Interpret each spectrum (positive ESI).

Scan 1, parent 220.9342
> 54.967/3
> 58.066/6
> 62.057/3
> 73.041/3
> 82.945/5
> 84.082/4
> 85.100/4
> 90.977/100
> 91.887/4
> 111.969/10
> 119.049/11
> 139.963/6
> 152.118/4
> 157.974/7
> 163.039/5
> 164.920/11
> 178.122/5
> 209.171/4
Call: Likely inorganic or metal-containing ion. (p = 0.80). Eluted at 3.3 min.

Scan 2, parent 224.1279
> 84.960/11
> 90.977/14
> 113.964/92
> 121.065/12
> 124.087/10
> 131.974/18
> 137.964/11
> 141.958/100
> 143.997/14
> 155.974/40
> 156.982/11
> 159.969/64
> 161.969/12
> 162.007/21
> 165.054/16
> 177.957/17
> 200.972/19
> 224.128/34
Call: Best ion formula, uncertain: C12H18NO3+. This spectrum alone may not be enough to confirm it. Much of the strong signal is not assigned to this ion. Eluted at 3.3 min.

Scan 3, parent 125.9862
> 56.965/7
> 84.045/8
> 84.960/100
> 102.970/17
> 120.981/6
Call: Reads as calcium adduct ion (CaC3H4NO2+). (p = 0.65). Eluted at 3.3 min.

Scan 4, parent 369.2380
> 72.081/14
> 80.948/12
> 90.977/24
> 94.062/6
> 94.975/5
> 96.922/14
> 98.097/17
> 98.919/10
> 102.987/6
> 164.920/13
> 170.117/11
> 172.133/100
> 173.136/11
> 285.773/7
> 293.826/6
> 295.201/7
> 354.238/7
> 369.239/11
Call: Tentatively Perindopril, CCCC(NC(C)C(=O)N1C(C(=O)O)CC2CCCCC21)C(=O)OCC or a related isomer (C19H32N2O5, [M+H]+). (p = 0.60). Eluted at 3.3 min.
Chance of each structure for C19H32N2O5 [M+H]+: Perindopril, CCCC(NC(C)C(=O)N1C(C(=O)O)CC2CCCCC21)C(=O)OCC, p=0.39; other, p=0.61
Peak formulas, by exact mass: 72.081: C4H10N+; 98.097: C6H12N+; 170.117: C9H16NO2+; 172.133: C9H18NO2+; 295.201: C16H27N2O3+ (C3H6O2 lost); 369.239: precursor

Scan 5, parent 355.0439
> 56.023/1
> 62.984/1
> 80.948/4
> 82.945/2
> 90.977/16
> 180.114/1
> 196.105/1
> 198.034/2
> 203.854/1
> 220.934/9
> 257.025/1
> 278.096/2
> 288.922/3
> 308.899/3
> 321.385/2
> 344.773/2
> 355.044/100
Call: Likely inorganic or metal-containing ion. (p = 0.80). Eluted at 3.4 min.

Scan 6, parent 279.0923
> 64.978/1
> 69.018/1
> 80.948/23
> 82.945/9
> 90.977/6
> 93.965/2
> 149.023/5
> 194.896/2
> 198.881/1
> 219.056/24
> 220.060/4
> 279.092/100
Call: Ion formula C18H16OP+; adduct and structure open. A better scan would help confirm this. Eluted at 3.4 min.

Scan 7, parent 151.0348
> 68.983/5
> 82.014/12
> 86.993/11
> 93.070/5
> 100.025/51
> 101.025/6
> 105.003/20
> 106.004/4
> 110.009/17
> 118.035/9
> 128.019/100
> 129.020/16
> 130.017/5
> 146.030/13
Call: Reads as magnesium adduct ion (MgC5H7N2O2+). (p = 0.79). Eluted at 3.4 min.

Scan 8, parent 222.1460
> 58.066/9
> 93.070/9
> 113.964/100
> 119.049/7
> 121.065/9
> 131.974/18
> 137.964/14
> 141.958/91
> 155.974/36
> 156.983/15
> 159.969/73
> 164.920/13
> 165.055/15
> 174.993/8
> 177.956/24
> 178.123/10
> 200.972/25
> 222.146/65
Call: Ion formula C11H21NNaO2+; adduct and structure open. Another ion of the same compound would help confirm this. Much of the strong signal is not assigned to this ion. Eluted at 3.4 min.

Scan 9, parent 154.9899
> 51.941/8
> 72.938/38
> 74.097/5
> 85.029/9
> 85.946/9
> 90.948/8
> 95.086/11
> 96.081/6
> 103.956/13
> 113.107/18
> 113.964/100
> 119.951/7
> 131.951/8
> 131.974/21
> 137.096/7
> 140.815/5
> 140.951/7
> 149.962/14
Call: Reads as iron adduct ion (FeC4H7N2O+). (p = 0.94). Eluted at 3.4 min.

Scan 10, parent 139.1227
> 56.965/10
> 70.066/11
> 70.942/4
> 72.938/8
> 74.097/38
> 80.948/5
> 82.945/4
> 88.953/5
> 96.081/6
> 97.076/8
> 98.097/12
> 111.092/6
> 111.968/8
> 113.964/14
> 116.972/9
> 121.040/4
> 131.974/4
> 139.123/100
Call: Best ion formula, uncertain: C8H15N2+. This spectrum alone may not be enough to confirm it. (p = 0.83). Eluted at 3.5 min.
Peak formulas, by exact mass: 70.066: C4H8N+ (C4H7N lost); 74.097: C4H12N+ (C4H3N lost); 96.081: C6H10N+ (C2H5N lost); 97.076: C5H9N2+ (C3H6 lost); 98.097: C6H12N+ (C2H3N lost); 111.092: C6H11N2+ (C2H4 lost); 139.123: precursor

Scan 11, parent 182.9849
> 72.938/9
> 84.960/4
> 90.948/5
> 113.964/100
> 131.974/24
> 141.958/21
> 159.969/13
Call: Likely inorganic or metal-containing ion. (p = 0.80). Eluted at 3.5 min.

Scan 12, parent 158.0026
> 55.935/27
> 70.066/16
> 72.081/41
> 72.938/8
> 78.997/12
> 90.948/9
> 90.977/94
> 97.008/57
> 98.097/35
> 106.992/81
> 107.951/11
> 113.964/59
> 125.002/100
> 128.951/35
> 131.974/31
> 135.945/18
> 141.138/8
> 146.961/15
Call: Unknown. Eluted at 3.5 min.

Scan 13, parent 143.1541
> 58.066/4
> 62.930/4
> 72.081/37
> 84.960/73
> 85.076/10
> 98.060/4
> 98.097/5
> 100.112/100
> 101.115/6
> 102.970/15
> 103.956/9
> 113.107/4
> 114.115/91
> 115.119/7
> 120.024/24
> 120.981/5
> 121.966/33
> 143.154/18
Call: Likely formula C8H18N2 ([M+H]+, ion C8H19N2+). (p = 0.74). Eluted at 3.5 min.
Peak formulas, by exact mass: 58.066: C3H8N+ (C5H11N lost); 72.081: C4H10N+ (C4H9N lost); 85.076: C4H9N2+ (C4H10 lost); 98.097: C6H12N+ (C2H7N lost); 100.112: C6H14N+ (C2H5N lost); 113.107: C6H13N2+ (C2H6 lost); 143.154: precursor

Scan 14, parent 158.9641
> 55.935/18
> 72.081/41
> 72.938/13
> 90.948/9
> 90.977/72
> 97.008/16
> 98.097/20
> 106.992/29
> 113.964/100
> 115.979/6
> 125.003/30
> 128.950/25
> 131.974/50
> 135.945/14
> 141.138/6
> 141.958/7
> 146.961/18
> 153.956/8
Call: Likely inorganic or metal-containing ion. A better scan would help confirm this. (p = 0.78). Eluted at 3.5 min.

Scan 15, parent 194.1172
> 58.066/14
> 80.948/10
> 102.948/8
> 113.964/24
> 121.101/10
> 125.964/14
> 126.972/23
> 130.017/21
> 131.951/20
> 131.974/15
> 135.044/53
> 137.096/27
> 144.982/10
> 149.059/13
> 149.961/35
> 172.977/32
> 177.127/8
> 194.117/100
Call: Ion formula C11H16NO2+; adduct and structure open. A better scan would help confirm this. Eluted at 3.6 min.

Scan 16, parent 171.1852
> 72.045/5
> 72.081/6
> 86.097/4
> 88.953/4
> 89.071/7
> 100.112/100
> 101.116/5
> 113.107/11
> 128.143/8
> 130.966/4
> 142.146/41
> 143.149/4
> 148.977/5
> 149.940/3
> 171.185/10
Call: Likely formula C10H22N2 ([M+H]+, ion C10H23N2+). (p = 0.89). Eluted at 3.6 min.
Chance of each structure for C10H22N2 [M+H]+: N,N,N',N'-tetraethylethene-1,2-diamine, CCN(C=CN(CC)CC)CC, p=0.17; other, p=0.83
Peak formulas, by exact mass: 72.081: C4H10N+ (C6H13N lost); 100.112: C6H14N+ (C4H9N lost); 113.107: C6H13N2+ (C4H10 lost); 128.143: C8H18N+ (C2H5N lost); 171.185: precursor

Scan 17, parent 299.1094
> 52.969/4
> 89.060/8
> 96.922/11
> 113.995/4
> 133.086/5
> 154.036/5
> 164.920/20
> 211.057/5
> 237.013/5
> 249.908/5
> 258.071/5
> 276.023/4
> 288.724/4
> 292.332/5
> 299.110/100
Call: Ion formula C12H20NaO7+; adduct and structure open. Another ion of the same compound would help confirm this. Eluted at 3.6 min.

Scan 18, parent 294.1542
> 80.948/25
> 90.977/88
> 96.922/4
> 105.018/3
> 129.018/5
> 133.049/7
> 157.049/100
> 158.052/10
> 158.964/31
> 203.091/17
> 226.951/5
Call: [M+NH4]+ of C12H20O7, probably Triethyl citrate, CCOC(=O)CC(O)(CC(=O)OCC)C(=O)OCC. Much of the strong signal is not assigned to this ion. Eluted at 3.6 min.

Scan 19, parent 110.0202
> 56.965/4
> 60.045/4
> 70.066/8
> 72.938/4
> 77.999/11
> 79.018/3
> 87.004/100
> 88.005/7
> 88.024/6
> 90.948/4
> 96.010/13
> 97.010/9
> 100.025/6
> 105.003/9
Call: Reads as magnesium adduct ion (MgC2H4N3O+). (p = 0.91). Eluted at 3.7 min.

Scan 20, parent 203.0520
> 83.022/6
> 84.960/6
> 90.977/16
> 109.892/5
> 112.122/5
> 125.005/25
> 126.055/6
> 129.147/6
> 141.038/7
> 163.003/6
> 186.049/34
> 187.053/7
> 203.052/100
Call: [M+H]+ of C12H10OS, probably Diphenylsulfoxide, [O-][S+](c1ccccc1)c1ccccc1. Eluted at 3.7 min.

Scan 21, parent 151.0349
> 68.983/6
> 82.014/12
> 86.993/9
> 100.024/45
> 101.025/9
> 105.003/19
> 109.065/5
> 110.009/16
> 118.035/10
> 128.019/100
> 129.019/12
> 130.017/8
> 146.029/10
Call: Reads as magnesium adduct ion (MgC5H7N2O2+). (p = 0.79). Eluted at 3.7 min.

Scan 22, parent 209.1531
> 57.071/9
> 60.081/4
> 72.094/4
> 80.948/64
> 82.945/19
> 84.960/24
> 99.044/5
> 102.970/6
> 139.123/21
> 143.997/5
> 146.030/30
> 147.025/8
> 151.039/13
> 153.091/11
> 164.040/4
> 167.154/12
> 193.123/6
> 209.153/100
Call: Ion formula C13H21O2+; adduct and structure open. A better scan would help confirm this. Much of the strong signal is not assigned to this ion. Eluted at 3.7 min.

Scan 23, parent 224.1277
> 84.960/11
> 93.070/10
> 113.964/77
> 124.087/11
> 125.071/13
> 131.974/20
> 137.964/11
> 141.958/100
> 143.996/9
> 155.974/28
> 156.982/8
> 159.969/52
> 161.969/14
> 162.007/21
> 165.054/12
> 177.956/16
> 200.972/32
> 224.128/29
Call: Best ion formula, uncertain: C12H18NO3+. This spectrum alone may not be enough to confirm it. Much of the strong signal is not assigned to this ion. Eluted at 3.7 min.

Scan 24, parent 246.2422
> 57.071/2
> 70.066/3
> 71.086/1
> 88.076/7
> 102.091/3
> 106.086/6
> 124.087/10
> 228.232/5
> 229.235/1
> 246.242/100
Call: Ion formula C14H32NO2+; adduct and structure open. (p = 1.00). Eluted at 3.8 min.
Peak formulas, by exact mass: 57.071: C4H9+; 71.086: C5H11+; 228.232: C14H30NO+ (H2O lost); 246.242: precursor

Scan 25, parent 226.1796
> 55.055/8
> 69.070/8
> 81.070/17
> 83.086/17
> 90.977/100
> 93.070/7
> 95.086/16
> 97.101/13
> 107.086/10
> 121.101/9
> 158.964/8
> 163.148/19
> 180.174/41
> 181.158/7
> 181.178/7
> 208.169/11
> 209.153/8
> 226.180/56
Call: Best ion formula, uncertain: C13H24NO2+. (p = 0.88). Eluted at 3.8 min.
Peak formulas, by exact mass: 55.055: C4H7+; 69.070: C5H9+; 81.070: C6H9+; 83.086: C6H11+; 93.070: C7H9+; 95.086: C7H11+; 97.101: C7H13+; 107.086: C8H11+; 121.101: C9H13+; 163.148: C12H19+ (CH5NO2 lost); 180.174: C12H22N+ (CH2O2 lost); 181.158: C12H21O+ (CH3NO lost); 208.169: C13H22NO+ (H2O lost); 209.153: C13H21O2+ (NH3 lost); 226.180: precursor

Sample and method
Organism or sample type: Homo sapiens
Acquired on: Q Exactive
Material: blood plasma
Project: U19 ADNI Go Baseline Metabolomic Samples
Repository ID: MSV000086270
